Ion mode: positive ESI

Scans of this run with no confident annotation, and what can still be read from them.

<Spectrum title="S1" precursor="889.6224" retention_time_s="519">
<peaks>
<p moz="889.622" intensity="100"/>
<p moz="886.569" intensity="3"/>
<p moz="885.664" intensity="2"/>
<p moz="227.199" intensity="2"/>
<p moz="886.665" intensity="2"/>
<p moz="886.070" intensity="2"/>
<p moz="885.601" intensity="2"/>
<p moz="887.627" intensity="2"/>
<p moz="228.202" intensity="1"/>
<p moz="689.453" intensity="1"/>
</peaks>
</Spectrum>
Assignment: Ion formula probably C46H90NaO14+. This scan alone may not settle the call.

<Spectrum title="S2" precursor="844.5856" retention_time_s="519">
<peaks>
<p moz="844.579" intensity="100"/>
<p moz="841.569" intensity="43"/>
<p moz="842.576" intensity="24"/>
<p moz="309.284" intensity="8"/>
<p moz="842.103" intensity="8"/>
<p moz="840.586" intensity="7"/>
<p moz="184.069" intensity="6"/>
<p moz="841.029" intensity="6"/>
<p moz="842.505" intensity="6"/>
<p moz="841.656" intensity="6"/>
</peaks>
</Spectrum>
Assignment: Ion formula probably C47H84NNaO8P+. This ion alone may not settle the call.

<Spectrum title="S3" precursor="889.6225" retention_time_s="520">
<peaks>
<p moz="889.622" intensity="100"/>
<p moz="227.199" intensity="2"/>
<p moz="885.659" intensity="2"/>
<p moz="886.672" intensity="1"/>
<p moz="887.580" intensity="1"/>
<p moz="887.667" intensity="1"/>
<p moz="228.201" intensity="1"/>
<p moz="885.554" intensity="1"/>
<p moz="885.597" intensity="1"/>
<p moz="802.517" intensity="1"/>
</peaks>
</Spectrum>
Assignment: Ion formula probably C46H90NaO14+. This scan alone may not settle the call.

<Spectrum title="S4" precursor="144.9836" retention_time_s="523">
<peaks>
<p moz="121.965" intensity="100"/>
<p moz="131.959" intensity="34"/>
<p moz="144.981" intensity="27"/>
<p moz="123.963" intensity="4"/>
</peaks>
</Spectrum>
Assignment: Ion formula probably C5H2N2NaS+. This scan alone may not settle the call. Much of the strong signal is not assigned to this ion.

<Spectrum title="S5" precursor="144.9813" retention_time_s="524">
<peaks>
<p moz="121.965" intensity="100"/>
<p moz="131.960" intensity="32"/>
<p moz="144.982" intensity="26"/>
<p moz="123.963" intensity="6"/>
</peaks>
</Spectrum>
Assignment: Reads as inorganic or metal-containing ion. Confidence 0.80.

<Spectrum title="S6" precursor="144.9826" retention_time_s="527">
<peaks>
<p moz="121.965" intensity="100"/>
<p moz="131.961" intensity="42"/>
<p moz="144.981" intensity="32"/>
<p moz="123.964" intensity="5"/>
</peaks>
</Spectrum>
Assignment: Reads as inorganic or metal-containing ion. Confidence 0.80.

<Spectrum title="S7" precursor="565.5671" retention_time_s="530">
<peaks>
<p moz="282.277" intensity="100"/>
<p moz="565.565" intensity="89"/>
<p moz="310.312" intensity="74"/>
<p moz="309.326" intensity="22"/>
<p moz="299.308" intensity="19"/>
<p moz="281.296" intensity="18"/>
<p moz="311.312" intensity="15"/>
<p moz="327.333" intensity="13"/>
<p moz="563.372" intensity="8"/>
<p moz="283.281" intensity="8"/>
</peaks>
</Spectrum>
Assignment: The ion is C36H73N2O2+. This scan alone may not settle the call.

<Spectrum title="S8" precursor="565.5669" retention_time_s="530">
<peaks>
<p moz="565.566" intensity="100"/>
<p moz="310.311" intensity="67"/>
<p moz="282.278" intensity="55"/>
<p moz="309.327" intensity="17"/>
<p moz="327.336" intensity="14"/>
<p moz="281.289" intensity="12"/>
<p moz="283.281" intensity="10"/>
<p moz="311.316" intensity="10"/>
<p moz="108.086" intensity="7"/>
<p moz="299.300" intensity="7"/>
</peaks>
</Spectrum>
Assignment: The ion is C36H73N2O2+. This scan alone may not settle the call.

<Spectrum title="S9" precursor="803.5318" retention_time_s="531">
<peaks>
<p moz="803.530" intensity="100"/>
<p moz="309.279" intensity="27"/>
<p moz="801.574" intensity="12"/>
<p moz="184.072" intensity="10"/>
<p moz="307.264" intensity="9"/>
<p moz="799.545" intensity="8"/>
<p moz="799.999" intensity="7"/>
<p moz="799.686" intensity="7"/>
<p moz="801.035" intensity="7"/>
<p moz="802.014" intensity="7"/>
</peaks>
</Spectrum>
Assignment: Formula: undetermined. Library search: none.

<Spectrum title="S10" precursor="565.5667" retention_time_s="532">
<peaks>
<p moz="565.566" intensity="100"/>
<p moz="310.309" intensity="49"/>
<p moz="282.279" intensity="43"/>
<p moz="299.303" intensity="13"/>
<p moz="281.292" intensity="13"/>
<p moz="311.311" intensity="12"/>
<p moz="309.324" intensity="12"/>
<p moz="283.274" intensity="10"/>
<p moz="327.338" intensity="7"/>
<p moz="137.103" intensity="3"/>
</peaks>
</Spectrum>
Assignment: Tentatively N-[2-(hexadecanoylamino)ethyl]octadecanamide, CCCCCCCCCCCCCCCCCC(=O)NCCNC(=O)CCCCCCCCCCCCCCC or a related isomer (C36H72N2O2, [M+H]+). This scan alone may not settle the call. Confidence 0.69.
Peak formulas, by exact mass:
  282.279: C18H36NO+
  283.274: C17H35N2O+
  310.309: C20H40NO+
  565.566: C36H73N2O2+ (precursor)
Possible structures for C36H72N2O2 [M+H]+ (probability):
  N-[2-(hexadecanoylamino)ethyl]octadecanamide, CCCCCCCCCCCCCCCCCC(=O)NCCNC(=O)CCCCCCCCCCCCCCC, p=69%
  not listed, p=31%

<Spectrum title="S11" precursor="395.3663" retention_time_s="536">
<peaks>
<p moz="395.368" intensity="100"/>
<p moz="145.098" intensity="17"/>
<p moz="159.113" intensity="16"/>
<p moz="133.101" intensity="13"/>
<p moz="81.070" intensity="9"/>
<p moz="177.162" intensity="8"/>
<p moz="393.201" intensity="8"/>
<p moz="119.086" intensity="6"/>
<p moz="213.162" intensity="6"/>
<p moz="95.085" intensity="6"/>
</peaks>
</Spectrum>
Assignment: Ion formula probably C29H47+.

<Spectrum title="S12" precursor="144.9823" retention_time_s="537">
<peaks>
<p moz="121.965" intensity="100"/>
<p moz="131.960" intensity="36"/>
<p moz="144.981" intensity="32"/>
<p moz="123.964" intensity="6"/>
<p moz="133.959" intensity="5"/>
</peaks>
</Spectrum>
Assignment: Reads as inorganic or metal-containing ion. Confidence 0.80.

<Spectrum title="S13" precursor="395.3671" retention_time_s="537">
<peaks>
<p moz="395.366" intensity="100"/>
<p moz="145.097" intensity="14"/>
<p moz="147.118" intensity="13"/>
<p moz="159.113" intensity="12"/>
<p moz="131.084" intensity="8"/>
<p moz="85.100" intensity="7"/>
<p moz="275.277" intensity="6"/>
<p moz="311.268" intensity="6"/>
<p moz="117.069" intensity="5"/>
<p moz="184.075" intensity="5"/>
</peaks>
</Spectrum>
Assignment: By mass alone: 145.097 C6H13N2O2+. Formula: undetermined. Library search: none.

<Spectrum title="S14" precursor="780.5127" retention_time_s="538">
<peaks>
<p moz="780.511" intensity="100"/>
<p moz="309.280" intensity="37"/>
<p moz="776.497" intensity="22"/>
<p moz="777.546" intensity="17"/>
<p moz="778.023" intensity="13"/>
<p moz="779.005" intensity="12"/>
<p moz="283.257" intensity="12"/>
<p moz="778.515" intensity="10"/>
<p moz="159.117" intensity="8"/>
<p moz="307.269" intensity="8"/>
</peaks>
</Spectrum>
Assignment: By mass alone: 159.117 C12H15+. Formula: undetermined. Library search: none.

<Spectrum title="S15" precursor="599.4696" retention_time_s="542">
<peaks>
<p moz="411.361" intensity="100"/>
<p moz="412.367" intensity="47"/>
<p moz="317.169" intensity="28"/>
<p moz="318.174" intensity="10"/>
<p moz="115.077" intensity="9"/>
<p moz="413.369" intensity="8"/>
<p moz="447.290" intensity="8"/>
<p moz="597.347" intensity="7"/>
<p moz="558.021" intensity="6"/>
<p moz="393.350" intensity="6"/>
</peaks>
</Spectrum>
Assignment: The ion is C38H63O5+. This scan alone may not settle the call. Confidence 0.90.
Peak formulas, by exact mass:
  393.350: C29H45+
  411.361: C29H47O+

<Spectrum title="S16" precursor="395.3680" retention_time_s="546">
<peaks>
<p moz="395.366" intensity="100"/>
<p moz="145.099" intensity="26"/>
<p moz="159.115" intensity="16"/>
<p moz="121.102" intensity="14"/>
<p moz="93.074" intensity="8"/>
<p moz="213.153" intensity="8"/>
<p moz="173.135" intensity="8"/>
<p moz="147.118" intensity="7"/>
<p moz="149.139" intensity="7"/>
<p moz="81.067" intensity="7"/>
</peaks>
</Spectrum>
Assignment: The ion is C29H47+. This scan alone may not settle the call.

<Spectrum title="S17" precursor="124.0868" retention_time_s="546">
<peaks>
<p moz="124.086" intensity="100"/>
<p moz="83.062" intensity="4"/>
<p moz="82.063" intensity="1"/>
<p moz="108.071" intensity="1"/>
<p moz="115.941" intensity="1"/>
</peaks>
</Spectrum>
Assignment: Ion formula probably C6H10N3+.

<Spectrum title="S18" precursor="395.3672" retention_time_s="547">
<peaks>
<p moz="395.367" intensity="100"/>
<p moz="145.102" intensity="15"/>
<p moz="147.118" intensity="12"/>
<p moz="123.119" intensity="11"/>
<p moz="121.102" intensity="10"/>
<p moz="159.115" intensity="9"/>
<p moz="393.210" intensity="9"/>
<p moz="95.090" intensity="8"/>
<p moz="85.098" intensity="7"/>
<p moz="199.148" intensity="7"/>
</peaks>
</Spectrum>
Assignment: The ion is C29H47+.

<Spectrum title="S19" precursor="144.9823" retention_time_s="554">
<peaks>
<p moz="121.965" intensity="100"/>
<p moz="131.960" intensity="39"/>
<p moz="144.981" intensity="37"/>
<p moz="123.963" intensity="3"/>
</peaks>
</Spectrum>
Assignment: Reads as inorganic or metal-containing ion. Confidence 0.80.

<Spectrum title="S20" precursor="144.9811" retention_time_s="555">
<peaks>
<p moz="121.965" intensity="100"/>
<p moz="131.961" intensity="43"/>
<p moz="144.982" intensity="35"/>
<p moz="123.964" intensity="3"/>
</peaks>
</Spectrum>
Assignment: Reads as inorganic or metal-containing ion. Confidence 0.80.

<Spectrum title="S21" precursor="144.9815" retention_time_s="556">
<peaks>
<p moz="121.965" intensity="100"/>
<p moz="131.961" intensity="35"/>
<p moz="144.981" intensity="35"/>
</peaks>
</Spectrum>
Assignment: Reads as inorganic or metal-containing ion. Confidence 0.80.

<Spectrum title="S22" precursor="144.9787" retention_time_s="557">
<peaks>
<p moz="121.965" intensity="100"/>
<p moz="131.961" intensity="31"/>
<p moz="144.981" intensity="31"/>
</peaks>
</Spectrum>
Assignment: Reads as inorganic or metal-containing ion. This scan alone may not settle the call. Confidence 0.59.

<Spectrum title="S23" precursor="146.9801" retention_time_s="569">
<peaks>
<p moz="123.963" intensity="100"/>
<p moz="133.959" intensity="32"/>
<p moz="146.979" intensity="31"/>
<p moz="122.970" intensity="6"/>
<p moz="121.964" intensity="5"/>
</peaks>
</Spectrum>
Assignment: Reads as inorganic or metal-containing ion. Confidence 0.80.

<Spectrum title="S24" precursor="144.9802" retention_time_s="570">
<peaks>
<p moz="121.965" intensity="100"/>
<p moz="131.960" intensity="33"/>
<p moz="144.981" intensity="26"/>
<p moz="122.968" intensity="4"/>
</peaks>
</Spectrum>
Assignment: Reads as inorganic or metal-containing ion. Confidence 0.80.

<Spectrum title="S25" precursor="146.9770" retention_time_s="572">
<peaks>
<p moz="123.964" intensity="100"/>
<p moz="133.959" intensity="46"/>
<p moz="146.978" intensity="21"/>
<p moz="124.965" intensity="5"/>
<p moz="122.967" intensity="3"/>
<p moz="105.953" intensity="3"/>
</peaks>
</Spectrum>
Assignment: Reads as inorganic or metal-containing ion. Confidence 0.80.

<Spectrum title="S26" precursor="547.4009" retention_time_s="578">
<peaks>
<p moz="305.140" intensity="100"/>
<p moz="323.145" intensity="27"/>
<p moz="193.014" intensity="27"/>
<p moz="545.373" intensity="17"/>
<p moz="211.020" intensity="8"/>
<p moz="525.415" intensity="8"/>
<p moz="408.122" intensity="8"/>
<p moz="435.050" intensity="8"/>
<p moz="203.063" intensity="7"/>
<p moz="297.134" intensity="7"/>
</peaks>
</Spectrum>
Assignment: Ion formula probably C33H55O6+.

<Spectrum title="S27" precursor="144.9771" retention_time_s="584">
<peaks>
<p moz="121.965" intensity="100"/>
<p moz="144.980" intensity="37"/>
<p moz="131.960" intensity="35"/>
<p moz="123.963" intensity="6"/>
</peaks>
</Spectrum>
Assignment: Reads as inorganic or metal-containing ion. Confidence 0.80.

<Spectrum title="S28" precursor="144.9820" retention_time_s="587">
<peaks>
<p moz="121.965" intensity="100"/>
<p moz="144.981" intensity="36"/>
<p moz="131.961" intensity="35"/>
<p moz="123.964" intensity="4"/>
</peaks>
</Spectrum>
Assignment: Reads as inorganic or metal-containing ion. Confidence 0.80.

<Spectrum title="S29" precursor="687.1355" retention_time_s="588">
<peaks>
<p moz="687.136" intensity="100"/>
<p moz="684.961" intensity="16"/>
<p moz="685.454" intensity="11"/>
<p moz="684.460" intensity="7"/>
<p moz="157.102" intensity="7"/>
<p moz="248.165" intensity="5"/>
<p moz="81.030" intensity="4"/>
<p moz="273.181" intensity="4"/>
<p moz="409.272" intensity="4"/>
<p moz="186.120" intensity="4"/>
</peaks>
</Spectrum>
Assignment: By mass alone: 157.102 C12H13+. Formula: undetermined. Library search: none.

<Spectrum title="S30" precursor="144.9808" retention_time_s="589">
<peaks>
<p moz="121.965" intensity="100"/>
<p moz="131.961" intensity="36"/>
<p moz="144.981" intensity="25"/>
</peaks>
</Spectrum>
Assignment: Reads as inorganic or metal-containing ion. Confidence 0.80.

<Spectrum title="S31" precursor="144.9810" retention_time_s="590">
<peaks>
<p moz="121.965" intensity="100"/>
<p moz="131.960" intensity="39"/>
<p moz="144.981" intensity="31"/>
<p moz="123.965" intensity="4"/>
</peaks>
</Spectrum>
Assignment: Reads as inorganic or metal-containing ion. Confidence 0.80.

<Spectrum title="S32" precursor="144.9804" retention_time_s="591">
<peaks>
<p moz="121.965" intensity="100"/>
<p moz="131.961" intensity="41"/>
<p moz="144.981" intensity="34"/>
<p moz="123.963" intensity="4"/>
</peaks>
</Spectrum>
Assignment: Reads as inorganic or metal-containing ion. Confidence 0.80.

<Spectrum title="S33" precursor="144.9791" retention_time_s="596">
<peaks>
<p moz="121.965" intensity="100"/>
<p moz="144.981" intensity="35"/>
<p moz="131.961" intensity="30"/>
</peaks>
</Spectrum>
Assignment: Reads as inorganic or metal-containing ion. Confidence 0.80.

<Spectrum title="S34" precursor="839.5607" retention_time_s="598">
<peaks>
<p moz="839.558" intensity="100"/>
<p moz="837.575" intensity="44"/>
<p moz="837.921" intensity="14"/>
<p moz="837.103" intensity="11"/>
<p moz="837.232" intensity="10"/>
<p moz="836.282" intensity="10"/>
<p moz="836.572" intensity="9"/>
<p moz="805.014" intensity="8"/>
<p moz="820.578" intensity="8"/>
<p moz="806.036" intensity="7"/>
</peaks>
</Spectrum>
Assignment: Formula: undetermined. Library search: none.
